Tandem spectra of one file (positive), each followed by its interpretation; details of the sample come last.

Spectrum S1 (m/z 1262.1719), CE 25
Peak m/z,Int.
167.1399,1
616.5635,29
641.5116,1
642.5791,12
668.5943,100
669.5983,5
Tentative composition C80H154N2NaO6+. This ion alone may not settle the call. Much of the strong signal is not assigned to this ion. Retention time: 741 s.

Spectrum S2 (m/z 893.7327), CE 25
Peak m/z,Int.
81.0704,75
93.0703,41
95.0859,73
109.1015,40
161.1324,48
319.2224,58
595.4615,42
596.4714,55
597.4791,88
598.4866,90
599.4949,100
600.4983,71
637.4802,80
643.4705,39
Fragments with one fitting formula: 161.1324 C12H17+, 109.1015 C8H13+, 95.0859 C7H11+, 93.0703 C7H9+, 81.0704 C6H9+. Retention time: 876 s.

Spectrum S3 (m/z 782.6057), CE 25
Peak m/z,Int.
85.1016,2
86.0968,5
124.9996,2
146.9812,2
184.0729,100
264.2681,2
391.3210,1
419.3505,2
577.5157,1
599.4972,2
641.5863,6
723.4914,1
Tentative composition C45H85NO7P+. (p = 0.77) The spectrum may be mixed. Retention time: 726 s.
Peak assignments: 641.5863 = C43H77O3+; 184.0729 = C5H15NO4P+; 86.0968 = C5H12N+

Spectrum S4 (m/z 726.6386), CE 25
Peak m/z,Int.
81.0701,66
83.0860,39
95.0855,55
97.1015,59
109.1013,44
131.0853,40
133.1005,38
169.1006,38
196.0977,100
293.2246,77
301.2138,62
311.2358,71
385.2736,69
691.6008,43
Fragments with one fitting formula: 131.0853 C10H11+, 109.1013 C8H13+, 97.1015 C7H13+, 95.0855 C7H11+, 83.0860 C6H11+, 81.0701 C6H9+. Retention time: 816 s.

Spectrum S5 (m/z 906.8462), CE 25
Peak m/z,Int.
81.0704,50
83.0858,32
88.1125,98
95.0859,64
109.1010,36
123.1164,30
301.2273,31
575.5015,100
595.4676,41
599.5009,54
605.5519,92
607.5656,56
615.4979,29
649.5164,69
Tentative composition C57H112NO6+. (p = 0.90). Retention time: 853 s.
Peak assignments: 607.5656 = C39H75O4+; 605.5519 = C39H73O4+; 123.1164 = C9H15+; 109.1010 = C8H13+; 95.0859 = C7H11+; 83.0858 = C6H11+; 81.0704 = C6H9+

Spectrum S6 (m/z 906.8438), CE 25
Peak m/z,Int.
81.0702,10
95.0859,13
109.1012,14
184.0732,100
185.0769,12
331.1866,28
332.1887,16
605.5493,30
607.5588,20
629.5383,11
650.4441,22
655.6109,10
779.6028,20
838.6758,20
Fragments with one fitting formula: 109.1012 C8H13+, 95.0859 C7H11+, 81.0702 C6H9+. Retention time: 745 s.

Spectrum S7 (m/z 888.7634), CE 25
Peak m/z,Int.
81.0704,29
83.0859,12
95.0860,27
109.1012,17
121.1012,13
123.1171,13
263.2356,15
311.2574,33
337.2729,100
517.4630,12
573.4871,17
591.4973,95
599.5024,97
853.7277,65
Tentative composition C55H102NO7+. This spectrum alone may not be enough to confirm it. (p = 0.79). Retention time: 794 s.
Peak assignments: 853.7277 = C55H97O6+ loss of H2O + NH3; 599.5024 = C39H67O4+; 591.4973 = C37H67O5+; 573.4871 = C37H65O4+; 517.4630 = C34H61O3+; 337.2729 = C21H37O3+; 311.2574 = C19H35O3+; 123.1171 = C9H15+; 121.1012 = C9H13+; 109.1012 = C8H13+; 95.0860 = C7H11+; 83.0859 = C6H11+; 81.0704 = C6H9+

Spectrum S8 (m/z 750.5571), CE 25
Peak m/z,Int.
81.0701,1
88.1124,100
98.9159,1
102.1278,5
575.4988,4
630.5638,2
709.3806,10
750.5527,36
Formula candidates: C47H77NO4P+ (score 0.13, explains 80%). Fragments with one fitting formula: 88.1124 C5H14N+. Retention time: 769 s.

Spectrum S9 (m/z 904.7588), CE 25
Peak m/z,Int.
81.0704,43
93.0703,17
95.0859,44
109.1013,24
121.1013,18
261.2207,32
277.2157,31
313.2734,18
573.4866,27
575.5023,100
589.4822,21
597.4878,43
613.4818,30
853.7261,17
Tentative composition C55H102NO8+. Retention time: 832 s.
Peak assignments: 589.4822 = C37H65O5+; 575.5023 = C37H67O4+; 573.4866 = C37H65O4+; 313.2734 = C19H37O3+; 277.2157 = C18H29O2+; 261.2207 = C18H29O+; 121.1013 = C9H13+; 109.1013 = C8H13+; 95.0859 = C7H11+; 93.0703 = C7H9+; 81.0704 = C6H9+

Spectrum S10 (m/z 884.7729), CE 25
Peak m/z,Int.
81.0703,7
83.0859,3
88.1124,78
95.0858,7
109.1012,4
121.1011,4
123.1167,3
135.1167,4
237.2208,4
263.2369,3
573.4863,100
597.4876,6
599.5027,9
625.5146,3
Tentative composition C56H102NO6+. (p = 0.80). Retention time: 888 s.
Peak assignments: 599.5027 = C39H67O4+; 597.4876 = C39H65O4+; 573.4863 = C37H65O4+; 237.2208 = C16H29O+; 121.1011 = C9H13+; 109.1012 = C8H13+; 95.0858 = C7H11+; 81.0703 = C6H9+

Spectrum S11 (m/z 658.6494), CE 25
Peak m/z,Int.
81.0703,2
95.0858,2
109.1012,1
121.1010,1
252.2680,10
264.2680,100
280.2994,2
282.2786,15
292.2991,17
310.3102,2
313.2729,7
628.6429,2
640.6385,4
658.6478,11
Tentatively the lipid Cer 44:2;O2 (C44H85NO3, [M+H-H2O]+). (p = 0.59) The spectrum may be mixed. Retention time: 854 s.
Peak assignments: 658.6478 = C44H84NO2+ precursor; 640.6385 = C44H82NO+ loss of H2O; 282.2786 = C18H36NO+; 264.2680 = C18H34N+; 252.2680 = C17H34N+

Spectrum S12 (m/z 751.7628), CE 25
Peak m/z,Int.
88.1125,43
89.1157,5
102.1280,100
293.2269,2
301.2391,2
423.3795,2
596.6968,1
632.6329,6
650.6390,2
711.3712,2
Formula candidates: C48H99N2O3+ (score 0.23, explains 61%). Fragments with one fitting formula: 102.1280 C6H16N+, 88.1125 C5H14N+. Retention time: 819 s.

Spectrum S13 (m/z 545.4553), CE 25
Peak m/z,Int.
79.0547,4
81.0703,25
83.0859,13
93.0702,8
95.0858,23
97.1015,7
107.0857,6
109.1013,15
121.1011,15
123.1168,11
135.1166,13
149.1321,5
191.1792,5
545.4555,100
Tentative composition C35H61O4+. (p = 0.70). Retention time: 920 s.
Peak assignments: 545.4555 = C35H61O4+ precursor; 191.1792 = C14H23+; 149.1321 = C11H17+; 135.1166 = C10H15+; 123.1168 = C9H15+; 121.1011 = C9H13+; 109.1013 = C8H13+; 107.0857 = C8H11+; 97.1015 = C7H13+; 95.0858 = C7H11+; 93.0702 = C7H9+; 83.0859 = C6H11+; 81.0703 = C6H9+; 79.0547 = C6H7+

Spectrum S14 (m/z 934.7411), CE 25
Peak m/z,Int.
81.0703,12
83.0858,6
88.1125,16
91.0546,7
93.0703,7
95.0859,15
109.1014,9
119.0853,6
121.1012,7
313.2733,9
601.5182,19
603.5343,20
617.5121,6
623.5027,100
Fragments with one fitting formula: 121.1012 C9H13+, 119.0853 C9H11+, 109.1014 C8H13+, 95.0859 C7H11+, 93.0703 C7H9+, 91.0546 C7H7+, 88.1125 C5H14N+, 83.0858 C6H11+, 81.0703 C6H9+. Retention time: 906 s.

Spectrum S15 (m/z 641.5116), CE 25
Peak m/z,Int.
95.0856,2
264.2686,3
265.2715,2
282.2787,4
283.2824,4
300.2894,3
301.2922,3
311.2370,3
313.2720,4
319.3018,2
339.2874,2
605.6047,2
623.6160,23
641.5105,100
Fragments with one fitting formula: 95.0856 C7H11+. Retention time: 768 s.

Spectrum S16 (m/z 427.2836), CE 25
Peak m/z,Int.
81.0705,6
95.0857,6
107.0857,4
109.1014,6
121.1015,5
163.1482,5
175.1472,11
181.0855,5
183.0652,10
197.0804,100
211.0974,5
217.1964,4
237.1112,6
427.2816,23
Tentative composition C27H39O4+. (p = 0.56). Retention time: 875 s.
Peak assignments: 427.2816 = C27H39O4+ precursor; 217.1964 = C16H25+; 211.0974 = C11H15O4+; 197.0804 = C10H13O4+; 183.0652 = C9H11O4+; 181.0855 = C10H13O3+; 163.1482 = C12H19+; 121.1015 = C9H13+; 109.1014 = C8H13+; 107.0857 = C8H11+; 95.0857 = C7H11+; 81.0705 = C6H9+

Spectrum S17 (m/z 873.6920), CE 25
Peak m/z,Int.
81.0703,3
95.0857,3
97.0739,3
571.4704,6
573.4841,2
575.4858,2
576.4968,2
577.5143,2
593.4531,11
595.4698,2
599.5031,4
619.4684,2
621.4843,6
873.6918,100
Tentative composition C55H94NaO6+. Retention time: 926 s.
Peak assignments: 873.6918 = C55H94NaO6+ precursor; 621.4843 = C39H66NaO4+; 619.4684 = C39H64NaO4+; 595.4698 = C37H64NaO4+; 593.4531 = C37H62NaO4+; 575.4858 = C40H63O2+; 573.4841 = C35H66NaO4+; 571.4704 = C35H64NaO4+; 95.0857 = C7H11+; 81.0703 = C6H9+

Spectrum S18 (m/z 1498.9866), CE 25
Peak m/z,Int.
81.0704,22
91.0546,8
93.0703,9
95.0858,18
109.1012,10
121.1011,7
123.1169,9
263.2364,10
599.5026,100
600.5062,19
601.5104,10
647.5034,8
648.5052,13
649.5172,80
Ion formula C85H143O17P2+; adduct and structure open. The selected precursor is its M+1 isotope peak. Retention time: 899 s.

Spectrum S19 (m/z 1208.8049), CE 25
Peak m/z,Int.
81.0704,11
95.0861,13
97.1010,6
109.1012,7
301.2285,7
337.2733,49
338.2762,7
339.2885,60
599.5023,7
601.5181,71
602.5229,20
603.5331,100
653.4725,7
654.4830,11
Tentative composition C63H120NO16P2+. Much of the strong signal is not assigned to this ion. Retention time: 772 s.

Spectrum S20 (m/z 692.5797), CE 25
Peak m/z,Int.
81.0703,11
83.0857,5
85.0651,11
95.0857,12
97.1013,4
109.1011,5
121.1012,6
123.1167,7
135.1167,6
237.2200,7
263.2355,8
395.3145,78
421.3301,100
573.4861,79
Ion formula C42H78NO6+; adduct and structure open. Retention time: 727 s.

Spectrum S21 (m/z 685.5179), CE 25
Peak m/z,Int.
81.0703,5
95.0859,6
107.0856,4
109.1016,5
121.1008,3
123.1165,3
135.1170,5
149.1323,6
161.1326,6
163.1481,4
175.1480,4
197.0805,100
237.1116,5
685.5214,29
Formula candidates: C46H69O4+ (score 0.70, explains 100%). Top candidate: [M+H]+ of C46H68O4. Under C46H69O4+: fragment formulas: 237.1116 C13H17O4+, 197.0805 C10H13O4+, 161.1326 C12H17+, 149.1323 C11H17+, 135.1170 C10H15+, 109.1016 C8H13+, 107.0856 C8H11+, 95.0859 C7H11+, 81.0703 C6H9+. Retention time: 875 s.

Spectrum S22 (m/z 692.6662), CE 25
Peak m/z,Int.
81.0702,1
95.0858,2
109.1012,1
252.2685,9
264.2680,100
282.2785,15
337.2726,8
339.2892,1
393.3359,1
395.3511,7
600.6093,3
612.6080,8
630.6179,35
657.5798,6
Formula candidates: C43H86N3O3+ (score 0.13, explains 94%). Retention time: 797 s.

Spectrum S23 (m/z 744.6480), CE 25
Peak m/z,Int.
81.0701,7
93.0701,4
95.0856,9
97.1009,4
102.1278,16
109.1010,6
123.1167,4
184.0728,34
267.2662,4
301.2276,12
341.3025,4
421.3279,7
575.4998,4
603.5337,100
Fragments with one fitting formula: 109.1010 C8H13+, 102.1278 C6H16N+, 95.0856 C7H11+, 81.0701 C6H9+. Retention time: 756 s.

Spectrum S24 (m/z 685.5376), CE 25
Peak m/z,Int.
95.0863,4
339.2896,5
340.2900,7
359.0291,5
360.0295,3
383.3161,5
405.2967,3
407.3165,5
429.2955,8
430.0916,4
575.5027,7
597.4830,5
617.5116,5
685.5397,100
Ion formula C41H74NaO6+; adduct and structure open. This scan alone may not settle the call. Retention time: 764 s.

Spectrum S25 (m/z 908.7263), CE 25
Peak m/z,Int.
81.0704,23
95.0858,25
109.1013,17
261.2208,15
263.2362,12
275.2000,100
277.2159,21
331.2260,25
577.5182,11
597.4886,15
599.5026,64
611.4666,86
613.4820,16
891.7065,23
Fragments with one fitting formula: 109.1013 C8H13+, 95.0858 C7H11+, 81.0704 C6H9+. Retention time: 909 s.

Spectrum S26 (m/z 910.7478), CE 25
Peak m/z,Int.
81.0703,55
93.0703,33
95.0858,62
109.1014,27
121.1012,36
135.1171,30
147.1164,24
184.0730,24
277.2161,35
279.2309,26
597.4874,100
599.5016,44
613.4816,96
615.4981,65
C57H100NO7+; most likely C57H96O7 as [M+NH4]+. No structure assigned. (p = 0.91). Retention time: 815 s.
Peak assignments: 615.4981 = C39H67O5+; 613.4816 = C39H65O5+; 597.4874 = C39H65O4+; 277.2161 = C18H29O2+; 184.0730 = C9H12O4+•; 147.1164 = C11H15+; 135.1171 = C10H15+; 121.1012 = C9H13+; 109.1014 = C8H13+; 95.0858 = C7H11+; 93.0703 = C7H9+; 81.0703 = C6H9+

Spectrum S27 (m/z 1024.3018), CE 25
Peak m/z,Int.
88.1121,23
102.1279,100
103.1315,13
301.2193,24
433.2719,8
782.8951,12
Fragments with one fitting formula: 102.1279 C6H16N+, 88.1121 C5H14N+. Retention time: 849 s.

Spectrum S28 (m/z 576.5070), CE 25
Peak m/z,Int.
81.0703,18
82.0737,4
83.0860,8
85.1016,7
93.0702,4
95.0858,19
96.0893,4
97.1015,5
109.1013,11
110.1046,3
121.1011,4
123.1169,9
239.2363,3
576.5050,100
Tentative composition C37H67O4+. The selected precursor is its M+1 isotope peak. (p = 0.51). Retention time: 930 s.

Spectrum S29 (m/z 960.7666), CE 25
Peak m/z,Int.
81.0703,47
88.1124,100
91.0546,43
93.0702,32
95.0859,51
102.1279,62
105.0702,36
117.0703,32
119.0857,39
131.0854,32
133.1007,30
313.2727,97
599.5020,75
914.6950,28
Fragments with one fitting formula: 133.1007 C10H13+, 131.0854 C10H11+, 119.0857 C9H11+, 117.0703 C9H9+, 105.0702 C8H9+, 102.1279 C6H16N+, 95.0859 C7H11+, 93.0702 C7H9+, 91.0546 C7H7+, 88.1124 C5H14N+, 81.0703 C6H9+. Possible markers: 91.0546 (benzyl or tropylium). Retention time: 857 s.

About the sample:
Organism or sample type: Mus musculus
Mass spectrometer: Thermo Q Exactive Plus Orbitrap
Treatment: 24 h fasting, no NAC
Method: positive mode, reversed phase C18
Genotype: wild type
Material: liver
Run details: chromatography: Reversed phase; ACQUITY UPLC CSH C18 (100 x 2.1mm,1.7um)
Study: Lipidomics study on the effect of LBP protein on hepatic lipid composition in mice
